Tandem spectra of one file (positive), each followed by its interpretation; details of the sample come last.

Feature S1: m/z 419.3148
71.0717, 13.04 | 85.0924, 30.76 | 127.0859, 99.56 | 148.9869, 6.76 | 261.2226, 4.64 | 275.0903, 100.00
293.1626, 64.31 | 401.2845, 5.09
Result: Ion formula C26H43O4+; adduct and structure open. A better scan would help confirm this. Some main peaks are unassigned, so the spectrum may be mixed. It comes off at 12.8 min.

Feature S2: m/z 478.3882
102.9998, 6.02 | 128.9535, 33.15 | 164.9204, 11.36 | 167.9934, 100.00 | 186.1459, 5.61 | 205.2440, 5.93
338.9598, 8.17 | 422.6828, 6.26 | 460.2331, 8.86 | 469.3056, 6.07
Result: Best ion formula, uncertain: C29H52NO4+. A better scan would help confirm this. Some main peaks are unassigned, so the spectrum may be mixed. It comes off at 11.8 min.

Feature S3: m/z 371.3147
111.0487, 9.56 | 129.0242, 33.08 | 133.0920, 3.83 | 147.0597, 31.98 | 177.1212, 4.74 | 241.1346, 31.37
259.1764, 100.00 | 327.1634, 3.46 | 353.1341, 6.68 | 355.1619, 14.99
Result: Best ion formula, uncertain: C22H43O4+. A better scan would help confirm this. Some main peaks are unassigned, so the spectrum may be mixed. It comes off at 11.8 min.

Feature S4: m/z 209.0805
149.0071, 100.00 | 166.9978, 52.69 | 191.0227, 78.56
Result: Best ion formula, uncertain: C11H13O4+. A better scan would help confirm this. Some main peaks are unassigned, so the spectrum may be mixed. It comes off at 13.6 min.

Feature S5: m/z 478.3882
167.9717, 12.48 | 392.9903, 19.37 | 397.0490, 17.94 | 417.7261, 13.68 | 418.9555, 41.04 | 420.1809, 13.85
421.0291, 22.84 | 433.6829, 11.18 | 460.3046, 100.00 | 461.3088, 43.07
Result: Best ion formula, uncertain: C29H52NO4+. A better scan would help confirm this. Some main peaks are unassigned, so the spectrum may be mixed. It comes off at 12.1 min.

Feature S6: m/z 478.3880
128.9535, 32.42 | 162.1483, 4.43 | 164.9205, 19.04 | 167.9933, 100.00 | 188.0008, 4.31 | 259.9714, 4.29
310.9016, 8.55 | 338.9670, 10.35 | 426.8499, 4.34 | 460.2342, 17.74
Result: Best ion formula, uncertain: C29H52NO4+. A better scan would help confirm this. Some main peaks are unassigned, so the spectrum may be mixed. It comes off at 12.2 min.

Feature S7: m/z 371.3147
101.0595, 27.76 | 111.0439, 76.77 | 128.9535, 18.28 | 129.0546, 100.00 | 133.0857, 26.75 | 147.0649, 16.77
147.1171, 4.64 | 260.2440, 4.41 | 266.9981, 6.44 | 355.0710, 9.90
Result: Likely Di(2-ethylhexyl) adipate, CCCCC(CC)COC(=O)CCCCC(=O)OCC(CC)CCCC (C22H42O4, [M+H]+). It comes off at 11.8 min.
Assigned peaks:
  101.0595 = C5H9O2+
  111.0439 = C6H7O2+
  129.0546 = C6H9O3+
  147.0649 = C6H11O4+
  147.1171 = C11H15+
Possible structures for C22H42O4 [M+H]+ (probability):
  0.73 Di(2-ethylhexyl) adipate, CCCCC(CC)COC(=O)CCCCC(=O)OCC(CC)CCCC
  0.07 Dioctyl adipate, CCCCCCCCOC(=O)CCCCC(=O)OCCCCCCCC
  0.20 none of these

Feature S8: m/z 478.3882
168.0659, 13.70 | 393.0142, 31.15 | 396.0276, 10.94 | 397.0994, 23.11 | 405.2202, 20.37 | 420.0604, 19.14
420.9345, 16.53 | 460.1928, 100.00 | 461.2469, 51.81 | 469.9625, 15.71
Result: Best ion formula, uncertain: C29H52NO4+. A better scan would help confirm this. Some main peaks are unassigned, so the spectrum may be mixed. It comes off at 11.9 min.

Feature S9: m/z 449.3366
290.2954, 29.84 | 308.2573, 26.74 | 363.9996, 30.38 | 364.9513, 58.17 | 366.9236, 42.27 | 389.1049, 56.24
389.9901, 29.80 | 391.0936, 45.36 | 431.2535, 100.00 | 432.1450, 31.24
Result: Best ion formula, uncertain: C26H45N2O4+. A better scan would help confirm this. Some main peaks are unassigned, so the spectrum may be mixed. It comes off at 13.7 min.

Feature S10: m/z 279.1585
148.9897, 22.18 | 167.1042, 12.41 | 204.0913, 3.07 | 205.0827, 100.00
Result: Ion formula C16H23O4+; adduct and structure open. A better scan would help confirm this. Some main peaks are unassigned, so the spectrum may be mixed. It comes off at 12.1 min.

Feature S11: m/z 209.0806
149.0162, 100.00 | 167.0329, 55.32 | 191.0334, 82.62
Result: Best ion formula, uncertain: C11H13O4+. A better scan would help confirm this. Some main peaks are unassigned, so the spectrum may be mixed. It comes off at 13.2 min.

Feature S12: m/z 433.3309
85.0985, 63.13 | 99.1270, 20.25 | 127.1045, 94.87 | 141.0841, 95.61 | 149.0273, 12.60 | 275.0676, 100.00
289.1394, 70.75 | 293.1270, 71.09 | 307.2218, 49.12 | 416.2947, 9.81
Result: Best ion formula, uncertain: C27H45O4+. A better scan would help confirm this. Some main peaks are unassigned, so the spectrum may be mixed. It comes off at 13.9 min.

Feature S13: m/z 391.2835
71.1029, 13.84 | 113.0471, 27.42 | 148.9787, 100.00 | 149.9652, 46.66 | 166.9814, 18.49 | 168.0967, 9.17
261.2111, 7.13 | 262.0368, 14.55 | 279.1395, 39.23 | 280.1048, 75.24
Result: Best ion formula, uncertain: C24H39O4+. A better scan would help confirm this. Some main peaks are unassigned, so the spectrum may be mixed. It comes off at 13.2 min.

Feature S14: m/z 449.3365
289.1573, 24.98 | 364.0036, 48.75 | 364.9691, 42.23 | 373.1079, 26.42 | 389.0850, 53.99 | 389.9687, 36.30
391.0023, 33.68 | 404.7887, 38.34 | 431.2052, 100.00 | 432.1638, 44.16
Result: Best ion formula, uncertain: C26H45N2O4+. A better scan would help confirm this. Some main peaks are unassigned, so the spectrum may be mixed. It comes off at 11.9 min.

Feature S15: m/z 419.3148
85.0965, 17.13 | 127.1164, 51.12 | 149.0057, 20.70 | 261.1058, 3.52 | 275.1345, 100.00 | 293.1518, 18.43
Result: Ion formula C26H43O4+; adduct and structure open. A better scan would help confirm this. Some main peaks are unassigned, so the spectrum may be mixed. It comes off at 14.0 min.

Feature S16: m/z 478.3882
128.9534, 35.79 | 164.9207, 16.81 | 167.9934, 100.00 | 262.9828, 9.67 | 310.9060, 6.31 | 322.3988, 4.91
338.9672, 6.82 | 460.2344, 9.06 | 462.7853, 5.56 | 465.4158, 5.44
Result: Best ion formula, uncertain: C29H52NO4+. A better scan would help confirm this. Some main peaks are unassigned, so the spectrum may be mixed. It comes off at 12.0 min.

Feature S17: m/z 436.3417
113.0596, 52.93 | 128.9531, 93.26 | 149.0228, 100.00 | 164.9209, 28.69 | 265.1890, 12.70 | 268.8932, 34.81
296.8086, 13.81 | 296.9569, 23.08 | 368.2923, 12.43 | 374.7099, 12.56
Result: Best ion formula, uncertain: C26H46NO4+. Some main peaks are unassigned, so the spectrum may be mixed. It comes off at 12.1 min.

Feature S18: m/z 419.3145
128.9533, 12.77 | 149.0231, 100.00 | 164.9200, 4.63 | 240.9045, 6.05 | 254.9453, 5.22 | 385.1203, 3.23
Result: Best ion formula, uncertain: C26H43O4+. It comes off at 12.6 min.
Assigned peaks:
  149.0231 = C8H5O3+

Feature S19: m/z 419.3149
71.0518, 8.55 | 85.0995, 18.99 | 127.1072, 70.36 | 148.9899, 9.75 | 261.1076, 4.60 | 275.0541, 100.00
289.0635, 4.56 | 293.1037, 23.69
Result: Ion formula C26H43O4+; adduct and structure open. A better scan would help confirm this. Some main peaks are unassigned, so the spectrum may be mixed. It comes off at 13.6 min.

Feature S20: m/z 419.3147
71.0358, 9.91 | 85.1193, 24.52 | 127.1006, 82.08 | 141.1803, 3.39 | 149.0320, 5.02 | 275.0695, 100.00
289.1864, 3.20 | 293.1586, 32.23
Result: Ion formula C26H43O4+; adduct and structure open. A better scan would help confirm this. Some main peaks are unassigned, so the spectrum may be mixed. It comes off at 13.1 min.

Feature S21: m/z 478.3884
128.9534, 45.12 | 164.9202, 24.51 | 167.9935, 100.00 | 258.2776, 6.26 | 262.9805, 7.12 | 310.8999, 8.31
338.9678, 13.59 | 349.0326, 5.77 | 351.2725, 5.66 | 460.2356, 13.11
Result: Best ion formula, uncertain: C29H52NO4+. A better scan would help confirm this. Some main peaks are unassigned, so the spectrum may be mixed. It comes off at 12.5 min.

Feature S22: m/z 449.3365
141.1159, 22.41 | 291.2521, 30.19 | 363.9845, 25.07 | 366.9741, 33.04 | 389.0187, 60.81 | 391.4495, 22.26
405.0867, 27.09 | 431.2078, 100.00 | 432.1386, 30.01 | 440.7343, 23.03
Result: Best ion formula, uncertain: C26H45N2O4+. A better scan would help confirm this. Some main peaks are unassigned, so the spectrum may be mixed. It comes off at 12.8 min.

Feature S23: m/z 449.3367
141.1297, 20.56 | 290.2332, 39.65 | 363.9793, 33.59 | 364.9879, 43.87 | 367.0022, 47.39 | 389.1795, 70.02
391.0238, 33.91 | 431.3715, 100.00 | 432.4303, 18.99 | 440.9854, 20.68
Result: Ion formula C26H45N2O4+; adduct and structure open. A better scan would help confirm this. Some main peaks are unassigned, so the spectrum may be mixed. It comes off at 11.7 min.

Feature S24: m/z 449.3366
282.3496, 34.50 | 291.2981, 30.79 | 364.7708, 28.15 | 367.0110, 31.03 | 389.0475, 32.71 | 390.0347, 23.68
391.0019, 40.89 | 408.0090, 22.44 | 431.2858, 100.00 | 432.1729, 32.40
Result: Best ion formula, uncertain: C26H45N2O4+. A better scan would help confirm this. Some main peaks are unassigned, so the spectrum may be mixed. It comes off at 12.5 min.

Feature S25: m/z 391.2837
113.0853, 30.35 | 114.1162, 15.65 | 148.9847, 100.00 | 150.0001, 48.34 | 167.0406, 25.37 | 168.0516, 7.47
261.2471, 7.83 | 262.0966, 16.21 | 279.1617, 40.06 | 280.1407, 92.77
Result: Ion formula C24H39O4+; adduct and structure open. A better scan would help confirm this. Some main peaks are unassigned, so the spectrum may be mixed. It comes off at 12.1 min.

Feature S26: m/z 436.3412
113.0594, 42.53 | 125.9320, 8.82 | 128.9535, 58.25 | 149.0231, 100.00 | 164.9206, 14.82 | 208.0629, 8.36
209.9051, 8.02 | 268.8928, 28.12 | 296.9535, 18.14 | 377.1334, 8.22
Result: Best ion formula, uncertain: C26H46NO4+. It comes off at 11.9 min.
Assigned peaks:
  113.0594 = C6H9O2+
  149.0231 = C8H5O3+

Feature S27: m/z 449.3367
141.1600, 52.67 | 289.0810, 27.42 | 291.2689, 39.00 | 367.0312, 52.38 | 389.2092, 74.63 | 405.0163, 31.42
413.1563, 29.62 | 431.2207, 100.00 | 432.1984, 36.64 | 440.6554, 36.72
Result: Best ion formula, uncertain: C26H45N2O4+. A better scan would help confirm this. Some main peaks are unassigned, so the spectrum may be mixed. It comes off at 13.2 min.

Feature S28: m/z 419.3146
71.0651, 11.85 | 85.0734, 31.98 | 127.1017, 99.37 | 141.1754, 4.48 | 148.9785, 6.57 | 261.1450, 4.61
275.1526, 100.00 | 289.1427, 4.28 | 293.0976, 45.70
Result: Best ion formula, uncertain: C26H43O4+. A better scan would help confirm this. Some main peaks are unassigned, so the spectrum may be mixed. It comes off at 13.0 min.

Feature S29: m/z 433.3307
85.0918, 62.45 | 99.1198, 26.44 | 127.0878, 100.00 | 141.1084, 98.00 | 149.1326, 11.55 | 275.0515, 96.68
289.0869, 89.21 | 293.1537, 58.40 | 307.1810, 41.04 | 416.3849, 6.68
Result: Best ion formula, uncertain: C27H45O4+. A better scan would help confirm this. Some main peaks are unassigned, so the spectrum may be mixed. It comes off at 14.1 min.

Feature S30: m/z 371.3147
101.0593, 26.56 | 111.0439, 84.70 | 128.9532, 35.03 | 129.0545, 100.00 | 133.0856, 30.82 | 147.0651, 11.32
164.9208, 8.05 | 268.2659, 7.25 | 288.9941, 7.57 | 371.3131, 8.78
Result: Tentatively Di(2-ethylhexyl) adipate, CCCCC(CC)COC(=O)CCCCC(=O)OCC(CC)CCCC (C22H42O4, [M+H]+). Likely class: Fatty Acyls. It comes off at 12.0 min.
Assigned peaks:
  101.0593 = C5H9O2+
  111.0439 = C6H7O2+
  129.0545 = C6H9O3+
  147.0651 = C6H11O4+
  371.3131 = C22H43O4+ precursor
Possible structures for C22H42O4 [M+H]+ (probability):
  0.64 Di(2-ethylhexyl) adipate, CCCCC(CC)COC(=O)CCCCC(=O)OCC(CC)CCCC
  0.11 Dioctyl adipate, CCCCCCCCOC(=O)CCCCC(=O)OCCCCCCCC
  0.25 none of these

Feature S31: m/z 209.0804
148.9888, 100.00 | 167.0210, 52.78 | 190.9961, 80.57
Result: Ion formula C11H13O4+; adduct and structure open. A better scan would help confirm this. Some main peaks are unassigned, so the spectrum may be mixed. It comes off at 12.2 min.

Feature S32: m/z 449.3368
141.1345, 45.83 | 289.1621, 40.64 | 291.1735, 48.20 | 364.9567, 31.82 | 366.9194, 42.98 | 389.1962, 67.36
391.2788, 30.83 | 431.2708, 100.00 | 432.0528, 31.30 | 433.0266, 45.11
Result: Best ion formula, uncertain: C26H45N2O4+. A better scan would help confirm this. Some main peaks are unassigned, so the spectrum may be mixed. It comes off at 14.1 min.

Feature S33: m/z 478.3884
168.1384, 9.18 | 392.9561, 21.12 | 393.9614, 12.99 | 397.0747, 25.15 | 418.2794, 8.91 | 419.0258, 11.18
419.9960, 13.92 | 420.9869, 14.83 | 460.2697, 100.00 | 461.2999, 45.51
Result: Best ion formula, uncertain: C29H52NO4+. A better scan would help confirm this. Some main peaks are unassigned, so the spectrum may be mixed. It comes off at 12.5 min.

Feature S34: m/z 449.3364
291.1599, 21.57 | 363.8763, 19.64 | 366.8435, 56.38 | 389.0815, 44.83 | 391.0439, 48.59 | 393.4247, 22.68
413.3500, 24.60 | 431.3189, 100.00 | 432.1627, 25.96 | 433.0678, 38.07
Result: Best ion formula, uncertain: C26H45N2O4+. Some main peaks are unassigned, so the spectrum may be mixed. It comes off at 12.2 min.

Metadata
Acquired on: LTQ Velos ETD
Method: LC-MS/MS lipidomics positive mode
Run type: blank
Title: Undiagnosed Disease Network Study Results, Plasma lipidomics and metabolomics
